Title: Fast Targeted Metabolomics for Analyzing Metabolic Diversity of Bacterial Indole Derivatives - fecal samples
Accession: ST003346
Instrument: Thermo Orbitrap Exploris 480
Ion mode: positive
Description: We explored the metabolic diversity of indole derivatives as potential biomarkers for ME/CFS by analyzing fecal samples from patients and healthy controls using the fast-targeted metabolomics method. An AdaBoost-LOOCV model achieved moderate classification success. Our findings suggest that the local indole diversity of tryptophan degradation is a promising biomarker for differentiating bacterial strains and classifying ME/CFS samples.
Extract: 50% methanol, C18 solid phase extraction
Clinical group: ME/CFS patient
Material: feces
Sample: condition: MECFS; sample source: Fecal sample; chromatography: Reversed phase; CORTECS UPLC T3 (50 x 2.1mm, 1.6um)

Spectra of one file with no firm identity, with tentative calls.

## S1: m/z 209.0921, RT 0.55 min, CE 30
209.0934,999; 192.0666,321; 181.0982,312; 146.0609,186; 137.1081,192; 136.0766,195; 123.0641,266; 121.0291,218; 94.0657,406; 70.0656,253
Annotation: Likely Kynurenine, Nc1ccccc1C(=O)CC(N)C(=O)O (C10H12N2O3, [M+H]+).
Possible structures for C10H12N2O3 [M+H]+ (probability): Kynurenine, Nc1ccccc1C(=O)CC(N)C(=O)O, p=0.75; something else, p=0.25
Fragment ions: m/z 209.0934 C10H13N2O3+ precursor; m/z 192.0666 C10H10NO3+ (NH3 lost); m/z 181.0982 C9H13N2O2+ (CO lost); m/z 146.0609 C9H8NO+ (CH5NO2 lost); m/z 137.1081 C8H13N2+ (C2O3 lost); m/z 136.0766 C8H10NO+ (piece *CC(=O)c1ccccc1N); m/z 121.0291 C7H5O2+ (C3H8N2O lost); m/z 94.0657 C6H8N+ (piece *c1ccccc1N); m/z 70.0656 C4H8N+

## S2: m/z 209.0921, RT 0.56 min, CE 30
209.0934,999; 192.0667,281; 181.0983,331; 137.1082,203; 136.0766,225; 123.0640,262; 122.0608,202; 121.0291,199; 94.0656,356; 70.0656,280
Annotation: Likely Kynurenine, Nc1ccccc1C(=O)CC(N)C(=O)O (C10H12N2O3, [M+H]+).
Possible structures for C10H12N2O3 [M+H]+ (probability): Kynurenine, Nc1ccccc1C(=O)CC(N)C(=O)O, p=0.75; something else, p=0.25
Fragment ions: m/z 209.0934 C10H13N2O3+ precursor; m/z 192.0667 C10H10NO3+ (NH3 lost); m/z 181.0983 C9H13N2O2+ (CO lost); m/z 137.1082 C8H13N2+ (C2O3 lost); m/z 136.0766 C8H10NO+ (piece *CC(=O)c1ccccc1N); m/z 122.0608 C7H8NO+ (piece *C(=O)c1ccccc1N); m/z 121.0291 C7H5O2+ (C3H8N2O lost); m/z 94.0656 C6H8N+ (piece *c1ccccc1N); m/z 70.0656 C4H8N+

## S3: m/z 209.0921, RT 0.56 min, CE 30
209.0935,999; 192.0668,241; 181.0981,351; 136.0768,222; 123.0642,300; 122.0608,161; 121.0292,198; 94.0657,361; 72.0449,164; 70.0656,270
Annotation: Likely Kynurenine, Nc1ccccc1C(=O)CC(N)C(=O)O (C10H12N2O3, [M+H]+).
Possible structures for C10H12N2O3 [M+H]+ (probability): Kynurenine, Nc1ccccc1C(=O)CC(N)C(=O)O, p=0.74; something else, p=0.26
Fragment ions: m/z 209.0935 C10H13N2O3+ precursor; m/z 192.0668 C10H10NO3+ (NH3 lost); m/z 181.0981 C9H13N2O2+ (CO lost); m/z 136.0768 C8H10NO+ (piece *CC(=O)c1ccccc1N); m/z 122.0608 C7H8NO+ (piece *C(=O)c1ccccc1N); m/z 121.0292 C7H5O2+ (C3H8N2O lost); m/z 94.0657 C6H8N+ (piece *c1ccccc1N); m/z 72.0449 C3H6NO+; m/z 70.0656 C4H8N+

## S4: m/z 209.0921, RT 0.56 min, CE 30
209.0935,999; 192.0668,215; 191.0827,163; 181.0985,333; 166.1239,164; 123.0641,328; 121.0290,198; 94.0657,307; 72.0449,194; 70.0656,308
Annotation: Likely Kynurenine, Nc1ccccc1C(=O)CC(N)C(=O)O (C10H12N2O3, [M+H]+).
Possible structures for C10H12N2O3 [M+H]+ (probability): Kynurenine, Nc1ccccc1C(=O)CC(N)C(=O)O, p=0.73; something else, p=0.27
Fragment ions: m/z 209.0935 C10H13N2O3+ precursor; m/z 192.0668 C10H10NO3+ (NH3 lost); m/z 191.0827 C10H11N2O2+ (H2O lost); m/z 181.0985 C9H13N2O2+ (CO lost); m/z 121.0290 C7H5O2+ (C3H8N2O lost); m/z 94.0657 C6H8N+ (piece *c1ccccc1N); m/z 72.0449 C3H6NO+; m/z 70.0656 C4H8N+

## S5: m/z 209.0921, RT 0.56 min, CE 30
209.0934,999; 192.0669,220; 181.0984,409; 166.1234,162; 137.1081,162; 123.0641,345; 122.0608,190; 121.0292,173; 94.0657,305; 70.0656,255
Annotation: Likely Kynurenine, Nc1ccccc1C(=O)CC(N)C(=O)O (C10H12N2O3, [M+H]+).
Possible structures for C10H12N2O3 [M+H]+ (probability): Kynurenine, Nc1ccccc1C(=O)CC(N)C(=O)O, p=0.74; something else, p=0.26
Fragment ions: m/z 209.0934 C10H13N2O3+ precursor; m/z 192.0669 C10H10NO3+ (NH3 lost); m/z 181.0984 C9H13N2O2+ (CO lost); m/z 137.1081 C8H13N2+ (C2O3 lost); m/z 122.0608 C7H8NO+ (piece *C(=O)c1ccccc1N); m/z 121.0292 C7H5O2+ (C3H8N2O lost); m/z 94.0657 C6H8N+ (piece *c1ccccc1N); m/z 70.0656 C4H8N+

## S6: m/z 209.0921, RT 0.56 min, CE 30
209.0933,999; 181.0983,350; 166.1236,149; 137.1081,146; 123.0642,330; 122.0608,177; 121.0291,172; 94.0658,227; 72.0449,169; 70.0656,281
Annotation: Likely Kynurenine, Nc1ccccc1C(=O)CC(N)C(=O)O (C10H12N2O3, [M+H]+).
Possible structures for C10H12N2O3 [M+H]+ (probability): Kynurenine, Nc1ccccc1C(=O)CC(N)C(=O)O, p=0.74; something else, p=0.26
Fragment ions: m/z 209.0933 C10H13N2O3+ precursor; m/z 181.0983 C9H13N2O2+ (CO lost); m/z 137.1081 C8H13N2+ (C2O3 lost); m/z 122.0608 C7H8NO+ (piece *C(=O)c1ccccc1N); m/z 121.0291 C7H5O2+ (C3H8N2O lost); m/z 94.0658 C6H8N+ (piece *c1ccccc1N); m/z 72.0449 C3H6NO+; m/z 70.0656 C4H8N+

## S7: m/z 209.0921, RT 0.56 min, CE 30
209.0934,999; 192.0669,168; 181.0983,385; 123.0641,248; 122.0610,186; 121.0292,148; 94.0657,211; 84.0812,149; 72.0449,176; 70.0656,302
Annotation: Likely Kynurenine, Nc1ccccc1C(=O)CC(N)C(=O)O (C10H12N2O3, [M+H]+).
Possible structures for C10H12N2O3 [M+H]+ (probability): Kynurenine, Nc1ccccc1C(=O)CC(N)C(=O)O, p=0.73; something else, p=0.27
Fragment ions: m/z 209.0934 C10H13N2O3+ precursor; m/z 192.0669 C10H10NO3+ (NH3 lost); m/z 181.0983 C9H13N2O2+ (CO lost); m/z 122.0610 C7H8NO+ (piece *C(=O)c1ccccc1N); m/z 121.0292 C7H5O2+ (C3H8N2O lost); m/z 94.0657 C6H8N+ (piece *c1ccccc1N); m/z 84.0812 C5H10N+; m/z 72.0449 C3H6NO+; m/z 70.0656 C4H8N+

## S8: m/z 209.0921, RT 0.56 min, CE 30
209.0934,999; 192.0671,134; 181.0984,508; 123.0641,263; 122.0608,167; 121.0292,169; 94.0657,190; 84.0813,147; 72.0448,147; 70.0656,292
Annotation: Likely Kynurenine, Nc1ccccc1C(=O)CC(N)C(=O)O (C10H12N2O3, [M+H]+).
Possible structures for C10H12N2O3 [M+H]+ (probability): Kynurenine, Nc1ccccc1C(=O)CC(N)C(=O)O, p=0.72; something else, p=0.28
Fragment ions: m/z 209.0934 C10H13N2O3+ precursor; m/z 192.0671 C10H10NO3+ (NH3 lost); m/z 181.0984 C9H13N2O2+ (CO lost); m/z 122.0608 C7H8NO+ (piece *C(=O)c1ccccc1N); m/z 121.0292 C7H5O2+ (C3H8N2O lost); m/z 94.0657 C6H8N+ (piece *c1ccccc1N); m/z 84.0813 C5H10N+; m/z 72.0448 C3H6NO+; m/z 70.0656 C4H8N+

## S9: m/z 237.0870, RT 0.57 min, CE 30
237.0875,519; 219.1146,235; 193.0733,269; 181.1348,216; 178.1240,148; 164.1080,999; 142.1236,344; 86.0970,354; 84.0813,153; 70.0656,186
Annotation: Ion formula probably C11H13N2O4+. A better scan would help confirm this.

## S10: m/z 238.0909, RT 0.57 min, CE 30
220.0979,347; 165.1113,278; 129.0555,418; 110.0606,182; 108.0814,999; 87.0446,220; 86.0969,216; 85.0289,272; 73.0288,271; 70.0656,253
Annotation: By mass alone: 110.0606 C6H8NO+, 108.0814 C7H10N+, 87.0446 C4H7O2+, 86.0969 C5H12N+, 85.0289 C4H5O2+, 73.0288 C3H5O2+, 70.0656 C4H8N+.

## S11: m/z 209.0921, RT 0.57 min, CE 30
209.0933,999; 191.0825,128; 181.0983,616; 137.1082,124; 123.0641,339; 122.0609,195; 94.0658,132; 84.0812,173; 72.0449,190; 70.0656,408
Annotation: C10H13N2O3+; most likely C10H12N2O3 as [M+H]+. No structure assigned.
Fragment ions: m/z 209.0933 C10H13N2O3+ precursor; m/z 191.0825 C10H11N2O2+ (H2O lost); m/z 181.0983 C9H13N2O2+ (CO lost); m/z 137.1082 C8H13N2+ (C2O3 lost); m/z 122.0609 C7H8NO+ (C3H5NO2 lost); m/z 94.0658 C6H8N+; m/z 84.0812 C5H10N+; m/z 72.0449 C3H6NO+; m/z 70.0656 C4H8N+

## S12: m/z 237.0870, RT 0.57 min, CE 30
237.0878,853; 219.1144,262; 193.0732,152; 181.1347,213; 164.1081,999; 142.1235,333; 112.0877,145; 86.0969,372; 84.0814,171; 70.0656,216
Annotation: Ion formula probably C11H13N2O4+. A better scan would help confirm this.

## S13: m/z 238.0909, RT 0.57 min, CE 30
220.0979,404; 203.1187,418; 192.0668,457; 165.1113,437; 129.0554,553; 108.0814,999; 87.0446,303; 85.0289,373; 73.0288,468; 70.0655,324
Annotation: By mass alone: 108.0814 C7H10N+, 87.0446 C4H7O2+, 85.0289 C4H5O2+, 73.0288 C3H5O2+, 70.0655 C4H8N+.

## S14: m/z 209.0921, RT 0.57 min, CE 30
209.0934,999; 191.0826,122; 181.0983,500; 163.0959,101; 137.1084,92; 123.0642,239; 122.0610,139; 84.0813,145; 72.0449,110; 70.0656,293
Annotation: Ion formula probably C10H13N2O3+. A better scan would help confirm this.
Fragment ions: m/z 209.0934 C10H13N2O3+ precursor; m/z 191.0826 C10H11N2O2+ (H2O lost); m/z 181.0983 C9H13N2O2+ (CO lost); m/z 137.1084 C8H13N2+ (C2O3 lost); m/z 122.0610 C7H8NO+ (C3H5NO2 lost); m/z 84.0813 C5H10N+; m/z 72.0449 C3H6NO+; m/z 70.0656 C4H8N+

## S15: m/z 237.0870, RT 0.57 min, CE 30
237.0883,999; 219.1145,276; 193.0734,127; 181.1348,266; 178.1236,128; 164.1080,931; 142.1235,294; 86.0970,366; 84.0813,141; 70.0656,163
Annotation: Ion formula probably C11H13N2O4+. A better scan would help confirm this.

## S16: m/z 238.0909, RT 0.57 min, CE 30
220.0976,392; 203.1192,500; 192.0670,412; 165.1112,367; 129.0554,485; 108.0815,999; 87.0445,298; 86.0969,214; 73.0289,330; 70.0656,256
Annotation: By mass alone: 108.0815 C7H10N+, 87.0445 C4H7O2+, 86.0969 C5H12N+, 73.0289 C3H5O2+, 70.0656 C4H8N+.

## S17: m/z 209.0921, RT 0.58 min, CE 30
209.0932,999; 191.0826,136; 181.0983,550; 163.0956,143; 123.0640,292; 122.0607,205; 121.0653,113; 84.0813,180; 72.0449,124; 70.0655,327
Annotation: C10H13N2O3+; most likely C10H12N2O3 as [M+H]+. No structure assigned.
Fragment ions: m/z 209.0932 C10H13N2O3+ precursor; m/z 191.0826 C10H11N2O2+ (H2O lost); m/z 181.0983 C9H13N2O2+ (CO lost); m/z 122.0607 C7H8NO+ (C3H5NO2 lost); m/z 121.0653 C8H9O+ (C2H4N2O2 lost); m/z 84.0813 C5H10N+; m/z 72.0449 C3H6NO+; m/z 70.0655 C4H8N+

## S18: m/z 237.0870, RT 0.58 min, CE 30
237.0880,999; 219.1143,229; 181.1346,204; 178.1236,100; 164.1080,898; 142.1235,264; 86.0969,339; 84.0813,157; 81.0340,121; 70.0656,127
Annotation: Ion formula probably C11H13N2O4+. A better scan would help confirm this.

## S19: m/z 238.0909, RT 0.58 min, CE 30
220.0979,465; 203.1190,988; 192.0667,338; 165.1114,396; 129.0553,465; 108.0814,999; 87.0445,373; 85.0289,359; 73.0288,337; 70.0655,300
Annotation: By mass alone: 129.0553 C6H9O3+, 108.0814 C7H10N+, 87.0445 C4H7O2+, 85.0289 C4H5O2+, 73.0288 C3H5O2+, 70.0655 C4H8N+.

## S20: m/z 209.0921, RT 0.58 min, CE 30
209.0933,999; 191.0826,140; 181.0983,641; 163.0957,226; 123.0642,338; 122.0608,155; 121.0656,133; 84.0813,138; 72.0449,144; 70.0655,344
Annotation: Ion formula probably C10H13N2O3+. A better scan would help confirm this.
Fragment ions: m/z 209.0933 C10H13N2O3+ precursor; m/z 191.0826 C10H11N2O2+ (H2O lost); m/z 181.0983 C9H13N2O2+ (CO lost); m/z 122.0608 C7H8NO+ (C3H5NO2 lost); m/z 121.0656 C8H9O+ (C2H4N2O2 lost); m/z 84.0813 C5H10N+; m/z 72.0449 C3H6NO+; m/z 70.0655 C4H8N+

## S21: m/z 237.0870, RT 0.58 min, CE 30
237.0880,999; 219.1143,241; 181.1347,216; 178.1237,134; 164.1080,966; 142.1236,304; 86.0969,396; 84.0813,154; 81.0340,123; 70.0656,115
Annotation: By mass alone: 86.0969 C5H12N+, 84.0813 C5H10N+, 81.0340 C5H5O+, 70.0656 C4H8N+.

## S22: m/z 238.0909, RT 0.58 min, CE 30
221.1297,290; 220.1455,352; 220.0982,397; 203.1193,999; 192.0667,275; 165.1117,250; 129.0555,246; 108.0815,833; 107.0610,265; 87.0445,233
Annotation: By mass alone: 108.0815 C7H10N+, 87.0445 C4H7O2+.

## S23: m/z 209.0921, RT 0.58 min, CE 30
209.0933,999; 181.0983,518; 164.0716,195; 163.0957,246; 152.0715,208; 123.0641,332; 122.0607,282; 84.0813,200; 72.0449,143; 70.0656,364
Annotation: C10H13N2O3+; most likely C10H12N2O3 as [M+H]+. No structure assigned.
Fragment ions: m/z 209.0933 C10H13N2O3+ precursor; m/z 181.0983 C9H13N2O2+ (CO lost); m/z 164.0716 C9H10NO2+ (CH3NO lost); m/z 152.0715 C8H10NO2+ (C2H3NO lost); m/z 122.0607 C7H8NO+ (C3H5NO2 lost); m/z 84.0813 C5H10N+; m/z 72.0449 C3H6NO+; m/z 70.0656 C4H8N+

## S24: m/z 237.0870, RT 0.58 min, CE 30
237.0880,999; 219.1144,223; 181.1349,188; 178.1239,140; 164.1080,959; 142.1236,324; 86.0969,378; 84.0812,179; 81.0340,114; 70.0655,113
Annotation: Ion formula probably C11H13N2O4+. A better scan would help confirm this.

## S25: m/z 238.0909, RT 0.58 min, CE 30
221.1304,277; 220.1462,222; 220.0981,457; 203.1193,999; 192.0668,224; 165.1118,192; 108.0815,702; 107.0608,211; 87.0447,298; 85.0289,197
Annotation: By mass alone: 108.0815 C7H10N+, 87.0447 C4H7O2+, 85.0289 C4H5O2+.

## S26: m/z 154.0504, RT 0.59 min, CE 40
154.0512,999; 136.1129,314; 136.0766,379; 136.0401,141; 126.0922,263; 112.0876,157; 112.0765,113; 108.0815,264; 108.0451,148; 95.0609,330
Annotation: C7H8NO3+; most likely C7H7NO3 as [M+H]+. No structure assigned.

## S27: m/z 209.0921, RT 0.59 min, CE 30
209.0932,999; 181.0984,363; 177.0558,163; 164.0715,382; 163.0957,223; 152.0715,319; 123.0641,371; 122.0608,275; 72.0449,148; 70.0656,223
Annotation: C10H13N2O3+; most likely C10H12N2O3 as [M+H]+. No structure assigned.
Fragment ions: m/z 209.0932 C10H13N2O3+ precursor; m/z 181.0984 C9H13N2O2+ (CO lost); m/z 164.0715 C9H10NO2+ (CH3NO lost); m/z 152.0715 C8H10NO2+ (C2H3NO lost); m/z 122.0608 C7H8NO+ (C3H5NO2 lost); m/z 72.0449 C3H6NO+; m/z 70.0656 C4H8N+

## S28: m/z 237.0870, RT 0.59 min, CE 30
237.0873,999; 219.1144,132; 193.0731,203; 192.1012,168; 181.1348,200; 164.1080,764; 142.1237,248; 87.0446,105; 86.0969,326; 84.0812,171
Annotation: Ion formula probably C11H13N2O4+. A better scan would help confirm this.

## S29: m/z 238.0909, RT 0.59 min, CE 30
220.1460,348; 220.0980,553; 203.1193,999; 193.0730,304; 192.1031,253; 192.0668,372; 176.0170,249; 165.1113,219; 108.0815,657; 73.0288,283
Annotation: By mass alone: 108.0815 C7H10N+, 73.0288 C3H5O2+.

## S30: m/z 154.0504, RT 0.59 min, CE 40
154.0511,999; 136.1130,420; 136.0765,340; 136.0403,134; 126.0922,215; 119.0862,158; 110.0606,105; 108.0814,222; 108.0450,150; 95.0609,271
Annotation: C7H8NO3+; most likely C7H7NO3 as [M+H]+. No structure assigned.
